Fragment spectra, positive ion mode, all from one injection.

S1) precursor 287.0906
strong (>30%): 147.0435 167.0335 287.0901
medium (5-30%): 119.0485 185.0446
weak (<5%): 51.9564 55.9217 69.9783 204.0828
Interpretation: [M+H]+ of C16H14O5, probably Sakuranetin, COc1cc(O)c2c(c1)OC(c1ccc(O)cc1)CC2=O. Class: Flavonoids. Confidence 0.73. Retention 3.4 min.
Fragment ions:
- 119.0485: C8H7O+
- 147.0435: C9H7O2+
- 167.0335: C8H7O4+
- 185.0446: C8H9O5+
- 287.0901: C16H15O5+ (precursor)
Ranked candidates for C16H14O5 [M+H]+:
- Sakuranetin, COc1cc(O)c2c(c1)OC(c1ccc(O)cc1)CC2=O (0.73)
- none of these (0.27)

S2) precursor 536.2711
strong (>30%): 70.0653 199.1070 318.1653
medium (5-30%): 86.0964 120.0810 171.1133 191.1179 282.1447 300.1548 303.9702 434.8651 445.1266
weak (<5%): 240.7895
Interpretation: Ion C25H38N5O8+, likely [M+H]+ of C25H37N5O8; structure open. A better scan would help confirm this. Confidence 0.82. Retention 2.4 min.
Fragment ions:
- 70.0653: C4H8N+
- 86.0964: C5H12N+
- 120.0810: C8H10N+
- 171.1133: C8H15N2O2+
- 191.1179: C11H15N2O+
- 199.1070: C9H15N2O3+
- 282.1447: C13H20N3O4+
- 300.1548: C13H22N3O5+
- 318.1653: C13H24N3O6+

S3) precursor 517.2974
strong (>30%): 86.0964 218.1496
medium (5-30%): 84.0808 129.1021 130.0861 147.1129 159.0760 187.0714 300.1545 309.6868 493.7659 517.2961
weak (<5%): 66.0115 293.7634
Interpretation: [M+H]+ of C22H40N6O8; a weak lead is CC(C)CC(NC(=O)C(CC(=O)O)NC(=O)C(C)N)C(=O)NC(C)C(=O)NC(CCCCN)C(=O)O or something close to it. Confidence 0.51. Retention 1.0 min.
Fragment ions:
- 84.0808: C5H10N+
- 86.0964: C5H12N+
- 129.1021: C6H13N2O+
- 130.0861: C6H12NO2+
- 147.1129: C6H15N2O2+
- 159.0760: C6H11N2O3+
- 218.1496: C9H20N3O3+
- 300.1545: C13H22N3O5+
- 517.2961: C22H41N6O8+ (precursor)

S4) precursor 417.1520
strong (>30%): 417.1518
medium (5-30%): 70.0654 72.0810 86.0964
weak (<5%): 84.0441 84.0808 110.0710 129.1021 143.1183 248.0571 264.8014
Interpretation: By mass alone: 143.1183 C7H15N2O+, 129.1021 C6H13N2O+, 110.0710 C5H8N3+, 86.0964 C5H12N+, 84.0808 C5H10N+, 84.0441 C4H6NO+, 72.0810 C4H10N+, 70.0654 C4H8N+. No confident formula. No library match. Retention 2.4 min.

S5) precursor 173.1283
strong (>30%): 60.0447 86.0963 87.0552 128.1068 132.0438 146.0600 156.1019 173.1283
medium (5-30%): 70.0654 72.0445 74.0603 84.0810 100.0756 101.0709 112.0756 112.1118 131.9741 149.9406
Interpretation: Best ion formula, uncertain: C8H17N2O2+. Confidence 0.75. Retention 0.6 min.
Fragment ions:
- 60.0447: C2H6NO+
- 70.0654: C4H8N+
- 72.0445: C3H6NO+
- 74.0603: C3H8NO+ (loss of C5H9NO)
- 84.0810: C5H10N+ (loss of C3H7NO2)
- 86.0963: C5H12N+ (loss of C3H5NO2)
- 87.0552: C3H7N2O+ (loss of C5H10O)
- 100.0756: C5H10NO+ (loss of C3H7NO)
- 101.0709: C4H9N2O+ (loss of C4H8O)
- 112.0756: C6H10NO+ (loss of C2H7NO)
- 112.1118: C7H14N+ (loss of CH3NO2)
- 128.1068: C7H14NO+ (loss of CH3NO)
- 156.1019: C8H14NO2+ (loss of NH3)
- 173.1283: C8H17N2O2+ (precursor)

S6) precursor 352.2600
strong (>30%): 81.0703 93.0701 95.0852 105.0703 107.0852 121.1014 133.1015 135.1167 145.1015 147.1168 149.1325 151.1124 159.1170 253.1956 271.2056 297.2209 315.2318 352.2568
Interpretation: By mass alone: 159.1170 C12H15+, 149.1325 C11H17+, 147.1168 C11H15+, 145.1015 C11H13+, 135.1167 C10H15+, 133.1015 C10H13+, 121.1014 C9H13+, 107.0852 C8H11+, 105.0703 C8H9+, 95.0852 C7H11+, 93.0701 C7H9+, 81.0703 C6H9+. No confident formula. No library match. Retention 3.4 min.

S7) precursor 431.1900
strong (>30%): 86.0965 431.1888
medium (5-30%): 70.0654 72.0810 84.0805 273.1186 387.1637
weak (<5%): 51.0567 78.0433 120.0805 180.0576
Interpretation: By mass alone: 120.0805 C8H10N+, 86.0965 C5H12N+, 84.0805 C5H10N+, 72.0810 C4H10N+, 70.0654 C4H8N+. No confident formula. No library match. Retention 2.5 min.

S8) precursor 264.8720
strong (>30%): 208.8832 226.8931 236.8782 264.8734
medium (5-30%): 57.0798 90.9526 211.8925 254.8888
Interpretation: Reads as inorganic or metal-containing ion. Confidence 0.80. Retention 0.0 min.

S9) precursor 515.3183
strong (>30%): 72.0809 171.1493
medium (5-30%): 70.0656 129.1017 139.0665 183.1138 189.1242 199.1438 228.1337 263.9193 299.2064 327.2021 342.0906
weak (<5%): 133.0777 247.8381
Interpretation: Ion C23H43N6O7+, likely [M+H]+ of C23H42N6O7; structure open. Class: Carboxylic acids and derivatives. Confidence 0.81. Retention 2.0 min.
Fragment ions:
- 70.0656: C4H8N+
- 72.0809: C4H10N+
- 129.1017: C6H13N2O+
- 171.1493: C9H19N2O+
- 199.1438: C10H19N2O2+
- 228.1337: C10H18N3O3+
- 299.2064: C14H27N4O3+
- 327.2021: C15H27N4O4+
Ranked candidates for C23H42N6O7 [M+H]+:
- CC(NC(=O)C(NC(=O)C(C)NC(=O)CNC(=O)C(NC(=O)C(N)C(C)C)C(C)C)C(C)C)C(=O)O (in silico) (0.13)
- none of these (0.87)

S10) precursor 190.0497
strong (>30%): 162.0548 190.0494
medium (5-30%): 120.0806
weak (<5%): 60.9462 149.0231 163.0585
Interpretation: Ion C10H8NO3+, likely [M+H]+ of C10H7NO3; structure open. Confidence 0.87. Retention 1.6 min.
Fragment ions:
- 162.0548: C9H8NO2+ (loss of CO)
- 190.0494: C10H8NO3+ (precursor)
Ranked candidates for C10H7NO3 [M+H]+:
- Kynurenic acid, O=C(O)c1cc(=O)c2ccccc2[nH]1 (0.22)
- none of these (0.78)

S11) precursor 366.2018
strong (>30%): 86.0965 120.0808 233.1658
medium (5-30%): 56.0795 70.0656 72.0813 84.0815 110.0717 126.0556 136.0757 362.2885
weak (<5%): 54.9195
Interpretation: [M+H]+ of C18H27N3O5; a weak lead is Phe-Leu-Ser, CC(C)CC(NC(=O)C(N)Cc1ccccc1)C(=O)NC(CO)C(=O)O or something close to it. Class: Polypeptides. Confidence 0.53. Retention 2.2 min.
Fragment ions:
- 70.0656: C4H8N+
- 72.0813: C4H10N+
- 84.0815: C5H10N+
- 86.0965: C5H12N+
- 110.0717: C5H8N3+
- 120.0808: C8H10N+
- 126.0556: C6H8NO2+
- 136.0757: C8H10NO+
Ranked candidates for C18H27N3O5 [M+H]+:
- Phe-Ile-Ser, CCC(C)C(NC(=O)C(N)Cc1ccccc1)C(=O)NC(CO)C(=O)O (0.17)
- Phe-Leu-Ser, CC(C)CC(NC(=O)C(N)Cc1ccccc1)C(=O)NC(CO)C(=O)O (0.17)
- Leu-Phe-Ser, CC(C)CC(N)C(=O)NC(Cc1ccccc1)C(=O)NC(CO)C(=O)O (0.03)
- none of these (0.63)

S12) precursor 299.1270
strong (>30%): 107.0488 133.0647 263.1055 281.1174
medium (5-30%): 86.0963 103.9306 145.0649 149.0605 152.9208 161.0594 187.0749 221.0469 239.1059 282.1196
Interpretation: Mass differences fit H2O to 281.1174, 2 H2O to 263.1055, C2H4O2 to 239.1059. By mass alone: 107.0488 C7H7O+, 86.0963 C5H12N+. No confident formula. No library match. Retention 3.3 min.

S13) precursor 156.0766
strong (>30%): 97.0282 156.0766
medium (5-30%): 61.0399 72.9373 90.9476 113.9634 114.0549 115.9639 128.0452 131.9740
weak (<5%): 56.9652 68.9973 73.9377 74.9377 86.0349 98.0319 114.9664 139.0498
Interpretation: Ion C6H10N3O2+, likely [M+H]+ of C6H9N3O2; structure open. Confidence 0.77. Retention 3.3 min.
Fragment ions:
- 68.9973: C3HO2+ (loss of C3H9N3)
- 97.0282: C5H5O2+ (loss of CH5N3)
- 114.0549: C5H8NO2+ (loss of CH2N2)
- 128.0452: C4H6N3O2+ (loss of C2H4)
- 139.0498: C6H7N2O2+ (loss of NH3)
- 156.0766: C6H10N3O2+ (precursor)
Ranked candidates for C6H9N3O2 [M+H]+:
- 5-ethyl-2-imino-1,3-diazinane-4,6-dione, CCC1C(=O)NC(=N)NC1=O (0.34)
- 2-amino-3,5,6,7a-tetrahydrofuro[2,3-d]pyrimidin-4-ol, NC1=NC2OCCC2=C(O)N1 (0.04)
- none of these (0.62)

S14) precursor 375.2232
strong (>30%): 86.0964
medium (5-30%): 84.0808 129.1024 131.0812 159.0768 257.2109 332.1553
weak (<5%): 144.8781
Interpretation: Best ion formula, uncertain: C16H31N4O6+. Class: Polypeptides. Confidence 0.81. Retention 2.1 min.
Fragment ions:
- 84.0808: C5H10N+
- 86.0964: C5H12N+
- 129.1024: C6H13N2O+
- 131.0812: C5H11N2O2+
- 159.0768: C6H11N2O3+
Ranked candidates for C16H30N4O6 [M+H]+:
- Lys-Asp-Ile, CCC(C)C(NC(=O)C(CC(=O)O)NC(=O)C(N)CCCCN)C(=O)O (0.08)
- leucylaspartyllysine, CC(C)CC(N)C(=O)NC(CC(=O)O)C(=O)NC(CCCCN)C(=O)O (0.07)
- Lys-Leu-Asp, CC(C)CC(NC(=O)C(N)CCCCN)C(=O)NC(CC(=O)O)C(=O)O (0.06)
- isoleucylaspartyllysine, CCC(C)C(N)C(=O)NC(CC(=O)O)C(=O)NC(CCCCN)C(=O)O (0.05)
- Leu-Lys-Asp, CC(C)CC(N)C(=O)NC(CCCCN)C(=O)NC(CC(=O)O)C(=O)O (0.03)
- none of these (0.71)

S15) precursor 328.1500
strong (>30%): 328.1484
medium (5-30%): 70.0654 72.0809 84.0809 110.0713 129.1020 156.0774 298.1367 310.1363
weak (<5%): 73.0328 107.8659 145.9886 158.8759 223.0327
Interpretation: By mass alone: 129.1020 C6H13N2O+, 110.0713 C5H8N3+, 84.0809 C5H10N+, 72.0809 C4H10N+, 70.0654 C4H8N+. No confident formula. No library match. Retention 0.5 min.

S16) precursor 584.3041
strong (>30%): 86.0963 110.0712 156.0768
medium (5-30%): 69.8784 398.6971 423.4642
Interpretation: By mass alone: 110.0712 C5H8N3+, 86.0963 C5H12N+. No confident formula. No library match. Retention 2.3 min.

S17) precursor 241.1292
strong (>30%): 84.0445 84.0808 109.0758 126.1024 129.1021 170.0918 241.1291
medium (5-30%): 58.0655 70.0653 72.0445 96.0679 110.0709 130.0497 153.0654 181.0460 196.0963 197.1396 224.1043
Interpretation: [M+H]+ of C10H16N4O3, probably Anserine, Cn1cncc1CC(NC(=O)CCN)C(=O)O. Class: Peptidomimetics. Confidence 0.76. Retention 0.3 min.
Fragment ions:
- 58.0655: C3H8N+
- 70.0653: C4H8N+
- 72.0445: C3H6NO+
- 84.0445: C4H6NO+
- 84.0808: C5H10N+
- 109.0758: C6H9N2+
- 110.0709: C5H8N3+ histidine immonium
- 126.1024: C6H12N3+
- 129.1021: C6H13N2O+
- 130.0497: C5H8NO3+
- 153.0654: C7H9N2O2+ (loss of C3H8N2O)
- 170.0918: C7H12N3O2+ (loss of C3H5NO)
- 197.1396: C9H17N4O+ (loss of CO2)
- 241.1291: C10H17N4O3+ (precursor)
Ranked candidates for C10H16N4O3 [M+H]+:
- Anserine, Cn1cncc1CC(NC(=O)CCN)C(=O)O (0.76)
- Balenine, Cn1cnc(CC(NC(=O)CCN)C(=O)O)c1 (0.04)
- none of these (0.20)

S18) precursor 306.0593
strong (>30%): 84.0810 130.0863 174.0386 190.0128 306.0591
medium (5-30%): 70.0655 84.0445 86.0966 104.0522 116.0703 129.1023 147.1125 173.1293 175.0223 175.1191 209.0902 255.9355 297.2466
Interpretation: [M+K]+ of C10H13N5O4; a weak lead is Adenosine, Nc1ncnc2c1ncn2C1OC(CO)C(O)C1O or something close to it. Another ion of the same compound would help confirm this. Confidence 0.56. Retention 0.4 min.
Fragment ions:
- 70.0655: C4H8N+
- 84.0445: C4H6NO+
- 84.0810: C5H10N+
- 116.0703: C5H10NO2+
- 130.0863: C6H12NO2+
- 306.0591: C10H13KN5O4+ (precursor)

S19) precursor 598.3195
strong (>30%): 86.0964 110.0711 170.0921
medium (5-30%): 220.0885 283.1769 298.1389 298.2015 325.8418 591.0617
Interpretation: By mass alone: 170.0921 C7H12N3O2+, 110.0711 C5H8N3+, 86.0964 C5H12N+. No confident formula. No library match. Retention 2.6 min.

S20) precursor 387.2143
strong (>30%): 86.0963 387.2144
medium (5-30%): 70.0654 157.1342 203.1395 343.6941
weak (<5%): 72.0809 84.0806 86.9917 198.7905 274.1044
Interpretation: By mass alone: 86.0963 C5H12N+, 84.0806 C5H10N+, 72.0809 C4H10N+, 70.0654 C4H8N+. No confident formula. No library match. Retention 2.9 min.

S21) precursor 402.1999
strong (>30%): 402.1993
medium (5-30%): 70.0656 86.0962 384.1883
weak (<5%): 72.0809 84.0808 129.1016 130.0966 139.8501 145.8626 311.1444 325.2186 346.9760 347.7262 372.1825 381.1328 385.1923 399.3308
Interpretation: Ranked ion formulas (unconfirmed): C22H29FN3OS+ (score 0.88, explains 67%). Top candidate: [M+H]+ of C22H28FN3OS. Under C22H29FN3OS+: main product ions: 384.1883 C22H27FN3S+, 130.0966 C5H12N3O+, 129.1016 C6H13N2O+, 86.0962 C5H12N+, 84.0808 C5H10N+, 72.0809 C4H10N+, 70.0656 C4H8N+. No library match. Retention 2.7 min.

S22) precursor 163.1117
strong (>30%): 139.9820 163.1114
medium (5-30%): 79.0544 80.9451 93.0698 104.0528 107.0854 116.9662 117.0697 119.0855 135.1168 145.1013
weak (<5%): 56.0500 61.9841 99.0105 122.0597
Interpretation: Ion formula C11H15O+; adduct and structure open. May be an in-source fragment. Confidence 1.00. Retention 2.7 min.
Fragment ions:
- 79.0544: C6H7+ (loss of C5H8O)
- 93.0698: C7H9+ (loss of C4H6O)
- 107.0854: C8H11+ (loss of C3H4O)
- 117.0697: C9H9+ (loss of C2H6O)
- 119.0855: C9H11+ (loss of C2H4O)
- 135.1168: C10H15+ (loss of CO)
- 145.1013: C11H13+ (loss of H2O)
- 163.1114: C11H15O+ (precursor)

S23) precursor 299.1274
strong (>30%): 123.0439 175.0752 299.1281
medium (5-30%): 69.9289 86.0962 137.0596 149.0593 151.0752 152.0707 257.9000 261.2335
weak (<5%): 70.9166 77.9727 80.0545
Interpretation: By mass alone: 152.0707 C8H10NO2+, 123.0439 C7H7O2+, 86.0962 C5H12N+. No confident formula. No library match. Retention 2.5 min.

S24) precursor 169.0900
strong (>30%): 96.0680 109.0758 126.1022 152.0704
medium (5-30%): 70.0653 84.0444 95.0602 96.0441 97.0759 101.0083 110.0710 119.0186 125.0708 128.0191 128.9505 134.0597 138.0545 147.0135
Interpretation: No confident formula. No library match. Retention 0.3 min.

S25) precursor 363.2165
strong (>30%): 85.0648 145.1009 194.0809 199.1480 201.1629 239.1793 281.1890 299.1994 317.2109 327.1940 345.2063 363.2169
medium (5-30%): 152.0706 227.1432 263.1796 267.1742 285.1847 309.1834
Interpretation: Mass differences fit H2O to 345.2063, CH2O2 to 317.2109. Ranked ion formulas (unconfirmed): C21H31O5+ (score 0.88, explains 88%). Top candidate: [M+H]+ of C21H30O5. Under C21H31O5+: peaks explained: 345.2063 C21H29O4+, 327.1940 C21H27O3+, 317.2109 C20H29O3+, 309.1834 C21H25O2+, 299.1994 C20H27O2+, 285.1847 C19H25O2+, 281.1890 C20H25O+, 267.1742 C19H23O+, 263.1796 C20H23+, 239.1793 C18H23+, 227.1432 C16H19O+, 201.1629 C15H21+, 199.1480 C15H19+, 145.1009 C11H13+, 85.0648 C5H9O+. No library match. Retention 2.9 min.

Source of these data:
Organism or sample type: Rattus
Instrument: Q Exactive
Preparation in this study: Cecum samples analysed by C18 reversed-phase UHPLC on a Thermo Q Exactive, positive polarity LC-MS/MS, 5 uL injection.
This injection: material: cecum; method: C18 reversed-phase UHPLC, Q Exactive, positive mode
Study: SEED - Rat Cecum
Keywords: SEED, CMI, rat, cecum
Repository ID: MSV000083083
